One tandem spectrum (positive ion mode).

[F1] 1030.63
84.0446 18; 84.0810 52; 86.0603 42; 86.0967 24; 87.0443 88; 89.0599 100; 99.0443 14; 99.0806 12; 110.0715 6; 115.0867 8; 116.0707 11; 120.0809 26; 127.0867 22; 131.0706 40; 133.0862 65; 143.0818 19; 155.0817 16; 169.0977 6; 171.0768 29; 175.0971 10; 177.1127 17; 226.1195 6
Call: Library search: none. No formula scored well. By mass alone: 171.0768 C7H11N2O3+, 169.0977 C8H13N2O2+, 155.0817 C7H11N2O2+, 143.0818 C6H11N2O2+, 133.0862 C6H13O3+, 131.0706 C6H11O3+, 127.0867 C6H11N2O+, 120.0809 C8H10N+, 116.0707 C5H10NO2+, 115.0867 C5H11N2O+, 110.0715 C5H8N3+, 99.0806 C6H11O+, 99.0443 C5H7O2+, 89.0599 C4H9O2+, 87.0443 C4H7O2+, 86.0967 C5H12N+, 86.0603 C4H8NO+, 84.0810 C5H10N+, 84.0446 C4H6NO+. Possible markers: 133.0862 (polyethylene glycol unit), 120.0809 (phenylalanine immonium), 89.0599 (polyethylene glycol unit). tR 7.0 min.

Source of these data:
Source given for the study: environmental samples
Acquired on: Q Exactive
Extract: solid-phase extraction (PPL)
Setting: coral reef, Moorea
Material: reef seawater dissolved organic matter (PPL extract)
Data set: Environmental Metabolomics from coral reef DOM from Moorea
